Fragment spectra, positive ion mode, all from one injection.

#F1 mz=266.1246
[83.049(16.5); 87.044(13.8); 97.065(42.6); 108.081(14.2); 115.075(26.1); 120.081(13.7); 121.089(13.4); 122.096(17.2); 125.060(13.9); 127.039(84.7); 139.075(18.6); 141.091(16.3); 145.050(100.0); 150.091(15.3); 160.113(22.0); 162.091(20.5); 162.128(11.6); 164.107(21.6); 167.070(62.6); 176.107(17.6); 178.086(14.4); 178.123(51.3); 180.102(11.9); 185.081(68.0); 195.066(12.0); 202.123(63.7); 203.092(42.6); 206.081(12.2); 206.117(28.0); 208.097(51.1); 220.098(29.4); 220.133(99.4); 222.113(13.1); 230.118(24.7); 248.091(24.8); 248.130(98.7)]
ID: Small ions: 164.107 C10H14NO+, 145.050 C6H9O4+, 141.091 C8H13O2+, 122.096 C8H12N+, 120.081 C8H10N+, 115.075 C6H11O2+, 108.081 C7H10N+, 97.065 C6H9O+, 87.044 C4H7O2+, 83.049 C5H7O+. No confident formula. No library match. RT 0.5 min.

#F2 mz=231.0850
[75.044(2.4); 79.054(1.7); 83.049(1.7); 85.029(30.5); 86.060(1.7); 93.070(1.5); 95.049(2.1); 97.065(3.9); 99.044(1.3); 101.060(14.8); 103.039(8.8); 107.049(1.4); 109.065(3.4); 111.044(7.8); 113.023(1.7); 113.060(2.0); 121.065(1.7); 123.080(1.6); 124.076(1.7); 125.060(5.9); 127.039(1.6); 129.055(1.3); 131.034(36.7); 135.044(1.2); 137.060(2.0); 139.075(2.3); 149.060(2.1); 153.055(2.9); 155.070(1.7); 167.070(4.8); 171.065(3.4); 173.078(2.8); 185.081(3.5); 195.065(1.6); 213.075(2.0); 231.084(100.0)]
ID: Ion formula probably C8H16NaO6+. The call may need more than this one scan. Estimated probability 0.74. RT 0.6 min.
Peaks: 75.044 = C3H7O2+; 79.054 = C6H7+; 83.049 = C5H7O+; 85.029 = C4H5O2+; 93.070 = C7H9+; 95.049 = C6H7O+; 97.065 = C6H9O+; 101.060 = C5H9O2+; 103.039 = C4H7O3+; 109.065 = C7H9O+; 111.044 = C6H7O2+; 113.023 = C5H5O3+; 113.060 = C6H9O2+; 121.065 = C8H9O+; 125.060 = C7H9O2+; 127.039 = C6H7O3+; 131.034 = C5H7O4+; 137.060 = C8H9O2+; 139.075 = C8H11O2+; 153.055 = C8H9O3+; 155.070 = C8H11O3+; 171.065 = C8H11O4+; 173.078 = C6H14NaO4+; 231.084 = C8H16NaO6+ (precursor)

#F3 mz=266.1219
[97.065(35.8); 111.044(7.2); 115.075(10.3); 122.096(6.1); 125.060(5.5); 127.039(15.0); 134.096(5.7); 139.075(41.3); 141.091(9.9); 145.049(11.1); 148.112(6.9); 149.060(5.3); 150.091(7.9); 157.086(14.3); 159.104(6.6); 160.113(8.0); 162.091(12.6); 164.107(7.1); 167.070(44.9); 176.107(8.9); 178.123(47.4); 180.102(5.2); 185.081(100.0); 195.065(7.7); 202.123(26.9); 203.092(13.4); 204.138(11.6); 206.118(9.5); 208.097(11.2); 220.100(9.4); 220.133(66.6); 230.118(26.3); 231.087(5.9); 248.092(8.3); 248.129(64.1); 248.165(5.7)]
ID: Small ions: 164.107 C10H14NO+, 160.113 C11H14N+, 157.086 C8H13O3+, 150.091 C9H12NO+, 148.112 C10H14N+, 141.091 C8H13O2+, 134.096 C9H12N+, 125.060 C7H9O2+, 122.096 C8H12N+, 115.075 C6H11O2+, 111.044 C6H7O2+, 97.065 C6H9O+. No confident formula. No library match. RT 0.6 min.

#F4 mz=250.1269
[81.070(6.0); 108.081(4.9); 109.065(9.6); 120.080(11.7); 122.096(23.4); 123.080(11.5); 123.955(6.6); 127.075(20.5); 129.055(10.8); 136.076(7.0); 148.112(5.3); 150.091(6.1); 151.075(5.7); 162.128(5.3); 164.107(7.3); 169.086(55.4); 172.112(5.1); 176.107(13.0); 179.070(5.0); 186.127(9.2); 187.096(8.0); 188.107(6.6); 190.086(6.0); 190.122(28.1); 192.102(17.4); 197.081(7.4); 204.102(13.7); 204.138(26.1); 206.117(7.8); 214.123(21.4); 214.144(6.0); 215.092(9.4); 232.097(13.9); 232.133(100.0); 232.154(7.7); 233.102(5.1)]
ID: Small ions: 172.112 C12H14N+, 164.107 C10H14NO+, 162.128 C11H16N+, 150.091 C9H12NO+, 148.112 C10H14N+, 136.076 C8H10NO+, 129.055 C6H9O3+, 127.075 C7H11O2+, 122.096 C8H12N+, 120.080 C8H10N+, 109.065 C7H9O+, 81.070 C6H9+. No confident formula. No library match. RT 0.6 min.

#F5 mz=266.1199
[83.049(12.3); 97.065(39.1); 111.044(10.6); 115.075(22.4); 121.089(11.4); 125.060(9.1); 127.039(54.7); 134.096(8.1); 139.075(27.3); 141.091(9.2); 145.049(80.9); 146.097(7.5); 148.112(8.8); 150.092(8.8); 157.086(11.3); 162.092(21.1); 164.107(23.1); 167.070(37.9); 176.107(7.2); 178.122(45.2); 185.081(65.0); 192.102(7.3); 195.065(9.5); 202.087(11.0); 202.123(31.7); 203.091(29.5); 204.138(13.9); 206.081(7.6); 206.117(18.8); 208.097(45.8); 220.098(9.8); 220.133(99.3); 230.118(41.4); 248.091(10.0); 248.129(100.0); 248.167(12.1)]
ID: Small ions: 164.107 C10H14NO+, 150.092 C9H12NO+, 148.112 C10H14N+, 146.097 C10H12N+, 141.091 C8H13O2+, 134.096 C9H12N+, 125.060 C7H9O2+, 115.075 C6H11O2+, 111.044 C6H7O2+, 97.065 C6H9O+, 83.049 C5H7O+. No confident formula. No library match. RT 0.6 min.

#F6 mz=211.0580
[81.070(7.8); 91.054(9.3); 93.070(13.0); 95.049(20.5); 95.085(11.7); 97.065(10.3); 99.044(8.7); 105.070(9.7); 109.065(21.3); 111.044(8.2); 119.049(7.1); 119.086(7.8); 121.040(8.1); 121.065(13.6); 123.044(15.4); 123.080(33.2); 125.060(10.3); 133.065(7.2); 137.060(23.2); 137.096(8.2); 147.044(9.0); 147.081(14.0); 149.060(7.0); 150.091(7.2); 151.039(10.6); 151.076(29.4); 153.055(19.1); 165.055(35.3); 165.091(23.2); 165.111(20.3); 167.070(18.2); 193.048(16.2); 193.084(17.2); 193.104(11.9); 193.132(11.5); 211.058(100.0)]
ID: The ion is C8H12NaO5+. Another ion of the same compound would help confirm this. RT 0.6 min.

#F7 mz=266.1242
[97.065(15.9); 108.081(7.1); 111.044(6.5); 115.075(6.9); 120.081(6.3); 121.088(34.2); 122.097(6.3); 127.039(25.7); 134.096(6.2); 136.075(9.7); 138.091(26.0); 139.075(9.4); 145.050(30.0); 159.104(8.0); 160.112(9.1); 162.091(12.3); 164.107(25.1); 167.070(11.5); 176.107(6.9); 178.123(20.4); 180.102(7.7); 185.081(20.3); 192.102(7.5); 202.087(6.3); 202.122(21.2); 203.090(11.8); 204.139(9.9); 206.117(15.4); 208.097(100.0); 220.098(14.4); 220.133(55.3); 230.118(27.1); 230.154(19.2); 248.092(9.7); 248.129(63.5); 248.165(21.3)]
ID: Small ions: 145.050 C6H9O4+, 115.075 C6H11O2+, 97.065 C6H9O+. No confident formula. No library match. RT 0.7 min.

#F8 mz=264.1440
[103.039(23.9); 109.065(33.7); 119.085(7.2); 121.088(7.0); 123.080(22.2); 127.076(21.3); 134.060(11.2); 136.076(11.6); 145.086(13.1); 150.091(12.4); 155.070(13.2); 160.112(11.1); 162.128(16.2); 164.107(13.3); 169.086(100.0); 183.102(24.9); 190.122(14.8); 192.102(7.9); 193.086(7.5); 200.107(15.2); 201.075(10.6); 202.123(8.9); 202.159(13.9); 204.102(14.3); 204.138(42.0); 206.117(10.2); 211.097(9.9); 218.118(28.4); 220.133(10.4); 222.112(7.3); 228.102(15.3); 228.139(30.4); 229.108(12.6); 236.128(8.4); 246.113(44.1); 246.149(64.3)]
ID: Likely formula C11H18O6 ([M+NH4]+, ion C11H22NO6+). RT 0.7 min.

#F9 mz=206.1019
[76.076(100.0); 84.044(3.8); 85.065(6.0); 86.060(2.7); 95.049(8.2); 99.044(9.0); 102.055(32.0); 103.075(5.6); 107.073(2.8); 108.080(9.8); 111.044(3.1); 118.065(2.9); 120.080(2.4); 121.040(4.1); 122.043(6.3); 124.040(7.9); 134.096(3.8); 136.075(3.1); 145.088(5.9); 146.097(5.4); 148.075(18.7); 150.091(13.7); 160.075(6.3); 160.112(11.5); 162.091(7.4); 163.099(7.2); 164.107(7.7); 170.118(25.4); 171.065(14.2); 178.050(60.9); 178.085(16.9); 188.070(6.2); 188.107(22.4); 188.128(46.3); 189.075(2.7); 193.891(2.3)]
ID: Ion formula probably C8H16NO5+. RT 0.7 min.

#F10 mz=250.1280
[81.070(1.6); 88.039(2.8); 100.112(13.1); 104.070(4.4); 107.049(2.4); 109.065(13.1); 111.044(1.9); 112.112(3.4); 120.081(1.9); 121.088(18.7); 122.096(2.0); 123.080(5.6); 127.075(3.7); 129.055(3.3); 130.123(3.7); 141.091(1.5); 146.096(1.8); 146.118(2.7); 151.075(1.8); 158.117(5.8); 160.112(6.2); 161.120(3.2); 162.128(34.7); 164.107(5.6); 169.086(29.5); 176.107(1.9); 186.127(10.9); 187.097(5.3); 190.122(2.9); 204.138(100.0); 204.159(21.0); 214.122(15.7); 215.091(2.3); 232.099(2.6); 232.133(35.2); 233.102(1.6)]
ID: Likely formula C10H16O6 ([M+NH4]+, ion C10H20NO6+). RT 0.7 min.

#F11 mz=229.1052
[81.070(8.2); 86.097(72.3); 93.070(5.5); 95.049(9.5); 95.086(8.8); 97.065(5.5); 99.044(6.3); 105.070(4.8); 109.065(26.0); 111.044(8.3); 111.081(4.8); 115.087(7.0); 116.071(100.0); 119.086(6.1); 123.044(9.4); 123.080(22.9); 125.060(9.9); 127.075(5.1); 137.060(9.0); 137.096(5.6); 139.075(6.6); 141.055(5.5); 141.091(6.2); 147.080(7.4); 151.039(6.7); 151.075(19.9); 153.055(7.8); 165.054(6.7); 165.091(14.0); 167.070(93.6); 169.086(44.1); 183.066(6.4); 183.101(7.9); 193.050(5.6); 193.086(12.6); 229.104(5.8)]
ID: Small ions: 153.055 C8H9O3+, 141.091 C8H13O2+, 141.055 C7H9O3+, 137.096 C9H13O+, 127.075 C7H11O2+, 125.060 C7H9O2+, 123.044 C7H7O2+, 119.086 C9H11+, 111.044 C6H7O2+, 109.065 C7H9O+, 99.044 C5H7O2+, 97.065 C6H9O+, 95.086 C7H11+, 95.049 C6H7O+, 93.070 C7H9+, 86.097 C5H12N+, 81.070 C6H9+. Commonly read as 86.097 (leucine or isoleucine immonium), though other structures fit. No confident formula. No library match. RT 0.7 min.

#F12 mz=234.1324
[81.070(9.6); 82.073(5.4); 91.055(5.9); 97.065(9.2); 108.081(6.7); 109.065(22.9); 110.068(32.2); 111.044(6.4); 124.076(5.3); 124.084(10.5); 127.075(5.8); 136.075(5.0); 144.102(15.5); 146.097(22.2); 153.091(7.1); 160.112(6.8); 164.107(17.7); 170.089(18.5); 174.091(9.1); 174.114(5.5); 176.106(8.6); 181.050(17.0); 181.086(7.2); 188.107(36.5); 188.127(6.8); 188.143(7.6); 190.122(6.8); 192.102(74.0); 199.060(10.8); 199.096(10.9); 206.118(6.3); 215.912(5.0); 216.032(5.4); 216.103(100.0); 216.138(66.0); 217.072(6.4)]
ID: Mass differences fit H2O + NH3 to 199.096. Small ions: 160.112 C11H14N+, 146.097 C10H12N+, 144.102 C7H14NO2+, 108.081 C7H10N+, 97.065 C6H9O+, 91.055 C7H7+, 81.070 C6H9+. No confident formula. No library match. RT 0.7 min.

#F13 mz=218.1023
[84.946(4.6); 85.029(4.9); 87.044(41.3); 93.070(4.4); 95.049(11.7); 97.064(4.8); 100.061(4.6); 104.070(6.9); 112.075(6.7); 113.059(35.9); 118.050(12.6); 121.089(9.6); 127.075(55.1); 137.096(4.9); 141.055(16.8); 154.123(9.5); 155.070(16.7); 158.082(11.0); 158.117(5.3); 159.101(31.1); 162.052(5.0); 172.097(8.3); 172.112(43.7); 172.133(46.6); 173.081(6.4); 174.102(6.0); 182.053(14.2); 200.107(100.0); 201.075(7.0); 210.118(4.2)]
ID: Likely formula C9H15NO5 ([M+H]+, ion C9H16NO5+). Estimated probability 0.73. RT 0.8 min.
Peaks: 85.029 = C4H5O2+; 87.044 = C4H7O2+; 93.070 = C7H9+; 95.049 = C6H7O+; 97.064 = C6H9O+; 104.070 = C4H10NO2+; 112.075 = C6H10NO+; 113.059 = C6H9O2+; 118.050 = C4H8NO3+; 127.075 = C7H11O2+; 141.055 = C7H9O3+; 155.070 = C8H11O3+; 158.082 = C7H12NO3+; 159.101 = C8H15O3+; 172.097 = C8H14NO3+; 173.081 = C8H13O4+; 201.075 = C9H13O5+

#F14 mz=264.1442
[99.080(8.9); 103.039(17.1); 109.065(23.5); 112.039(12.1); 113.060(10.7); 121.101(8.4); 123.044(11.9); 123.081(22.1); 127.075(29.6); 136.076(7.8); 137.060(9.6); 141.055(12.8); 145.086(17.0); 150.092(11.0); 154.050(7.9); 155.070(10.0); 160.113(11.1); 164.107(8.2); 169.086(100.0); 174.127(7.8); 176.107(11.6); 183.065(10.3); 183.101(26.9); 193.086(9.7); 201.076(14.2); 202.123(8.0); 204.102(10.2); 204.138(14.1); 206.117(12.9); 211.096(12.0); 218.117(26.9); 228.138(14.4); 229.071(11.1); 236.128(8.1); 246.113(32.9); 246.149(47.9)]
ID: Likely formula C11H18O6 ([M+NH4]+, ion C11H22NO6+). Estimated probability 0.74. RT 0.8 min.
Peaks: 99.080 = C6H11O+; 103.039 = C4H7O3+; 109.065 = C7H9O+; 113.060 = C6H9O2+; 123.044 = C7H7O2+; 127.075 = C7H11O2+; 137.060 = C8H9O2+; 141.055 = C7H9O3+; 145.086 = C7H13O3+; 150.092 = C9H12NO+; 155.070 = C8H11O3+; 164.107 = C10H14NO+; 169.086 = C9H13O3+; 183.065 = C9H11O4+; 183.101 = C10H15O3+; 193.086 = C11H13O3+; 201.076 = C9H13O5+; 211.096 = C11H15O4+

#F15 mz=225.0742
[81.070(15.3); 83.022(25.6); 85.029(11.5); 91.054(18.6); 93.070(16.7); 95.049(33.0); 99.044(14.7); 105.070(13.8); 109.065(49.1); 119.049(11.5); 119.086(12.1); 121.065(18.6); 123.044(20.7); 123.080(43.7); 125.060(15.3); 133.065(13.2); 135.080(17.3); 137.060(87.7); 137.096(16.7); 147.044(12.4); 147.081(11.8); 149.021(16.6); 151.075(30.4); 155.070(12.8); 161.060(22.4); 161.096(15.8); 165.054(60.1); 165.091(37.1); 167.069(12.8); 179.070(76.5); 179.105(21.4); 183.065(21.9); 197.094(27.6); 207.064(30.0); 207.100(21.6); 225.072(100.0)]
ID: Likely formula C9H14O5 ([M+Na]+, ion C9H14NaO5+). Estimated probability 0.79. RT 0.8 min.
Peaks: 81.070 = C6H9+; 85.029 = C4H5O2+; 91.054 = C7H7+; 93.070 = C7H9+; 95.049 = C6H7O+; 99.044 = C5H7O2+; 105.070 = C8H9+; 109.065 = C7H9O+; 119.049 = C8H7O+; 121.065 = C8H9O+; 123.044 = C7H7O2+; 125.060 = C7H9O2+; 133.065 = C9H9O+; 137.060 = C8H9O2+; 147.044 = C9H7O2+; 149.021 = C6H6NaO3+; 151.075 = C9H11O2+; 155.070 = C8H11O3+; 165.054 = C9H9O3+; 167.069 = C9H11O3+; 183.065 = C9H11O4+; 225.072 = C9H14NaO5+ (precursor)

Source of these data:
Source given for the study: Homo sapiens
MS platform: Q Exactive
Study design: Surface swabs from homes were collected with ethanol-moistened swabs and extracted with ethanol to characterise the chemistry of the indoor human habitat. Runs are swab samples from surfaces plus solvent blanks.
Material: surface swab
Setting: house
Extract: ethanol
Dataset: Homechem LCMS data
MassIVE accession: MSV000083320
